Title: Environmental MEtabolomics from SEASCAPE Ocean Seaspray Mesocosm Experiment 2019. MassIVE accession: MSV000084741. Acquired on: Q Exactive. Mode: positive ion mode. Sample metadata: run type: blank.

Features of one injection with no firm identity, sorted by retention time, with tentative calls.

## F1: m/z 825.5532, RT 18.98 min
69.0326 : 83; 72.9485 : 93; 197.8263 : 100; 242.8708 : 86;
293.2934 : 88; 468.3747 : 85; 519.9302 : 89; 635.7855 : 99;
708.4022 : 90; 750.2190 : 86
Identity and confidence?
Composition C40H82NaO15+; not identified further. Another ion of the same compound would help confirm this.

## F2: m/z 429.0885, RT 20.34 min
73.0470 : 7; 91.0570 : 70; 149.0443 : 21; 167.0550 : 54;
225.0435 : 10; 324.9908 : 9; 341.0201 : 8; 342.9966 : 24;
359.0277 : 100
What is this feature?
Likely siloxane background ion. Estimated probability 0.95.

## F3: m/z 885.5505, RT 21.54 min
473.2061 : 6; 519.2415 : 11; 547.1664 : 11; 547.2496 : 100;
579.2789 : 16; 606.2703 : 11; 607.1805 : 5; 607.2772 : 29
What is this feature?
Ion formula probably C55H73N4O6+. This scan alone may not settle the call.

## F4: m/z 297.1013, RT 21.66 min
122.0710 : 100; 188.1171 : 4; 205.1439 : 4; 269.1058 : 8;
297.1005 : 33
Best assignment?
Ion formula probably C12H17N4O3S+. Estimated probability 0.78.
Peak assignments: 122.0710 C6H8N3+; 188.1171 C11H14N3+; 205.1439 C11H17N4+; 269.1058 C11H17N4O2S+; 297.1005 C12H17N4O3S+ (precursor)

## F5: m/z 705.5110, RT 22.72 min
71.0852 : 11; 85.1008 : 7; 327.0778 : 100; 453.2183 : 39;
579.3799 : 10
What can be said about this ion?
Low-mass fragments fit 85.1008 C6H13+, 71.0852 C5H11+.

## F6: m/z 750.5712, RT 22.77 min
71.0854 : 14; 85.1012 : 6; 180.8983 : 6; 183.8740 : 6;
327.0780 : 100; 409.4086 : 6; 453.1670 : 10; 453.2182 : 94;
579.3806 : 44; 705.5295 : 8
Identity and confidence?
Low-mass fragments fit 85.1012 C6H13+, 71.0854 C5H11+.

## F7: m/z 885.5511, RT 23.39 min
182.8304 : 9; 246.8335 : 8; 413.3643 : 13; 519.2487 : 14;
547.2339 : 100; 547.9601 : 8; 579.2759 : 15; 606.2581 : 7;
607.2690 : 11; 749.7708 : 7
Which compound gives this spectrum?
Ion formula probably C55H73N4O6+. Class: Tetrapyrroles and derivatives. Estimated probability 0.63.
Peak assignments: 413.3643 C26H45N4+; 519.2487 C30H35N2O6+; 547.2339 C33H31N4O4+; 579.2759 C40H37NO3+•; 606.2581 C36H36N3O6+; 607.2690 C36H37N3O6+•
Candidates for C55H72N4O6 [M+H]+, with the chance of each: Pheophytin-b, C=Cc1c(C)c2cc3nc(c4c5[nH]c(cc6nc(cc1[nH]2)C(C=O)=C6CC)c(C)c5C(=O)C4C(=O)OC)C(CCC(=O)OCC=C(C)CCCC(C)CCCC(C)CCCC(C)C)C3C: 15%; C=CC1=C(C)c2cc3[nH]c(c4c5nc(cc6[nH]c(cc1n2)c(C=O)c6CC)C(C)=C5C(=O)C4C(=O)OC)C(CCC(=O)OCC=C(C)CCCC(C)CCCC(C)CCCC(C)C)C3C: 4%; not listed: 81%

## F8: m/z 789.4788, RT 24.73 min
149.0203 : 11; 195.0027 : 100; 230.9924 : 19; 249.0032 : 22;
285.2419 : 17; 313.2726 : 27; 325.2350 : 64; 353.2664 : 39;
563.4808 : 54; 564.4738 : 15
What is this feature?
Ion formula probably C39H74NaO12S+. Class: Glycerolipids. This scan alone may not settle the call. Estimated probability 0.82.
Peak assignments: 149.0203 C6H6NaO3+; 285.2419 C17H33O3+; 313.2726 C19H37O3+; 325.2350 C17H34NaO4+; 353.2664 C19H38NaO4+

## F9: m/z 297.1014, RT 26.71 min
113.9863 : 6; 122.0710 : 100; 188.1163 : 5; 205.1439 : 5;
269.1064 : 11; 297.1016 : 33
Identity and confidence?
Ion formula probably C12H17N4O3S+. Estimated probability 0.78.
Peak assignments: 122.0710 C6H8N3+; 205.1439 C11H17N4+; 269.1064 C11H17N4O2S+; 297.1016 C12H17N4O3S+ (precursor)
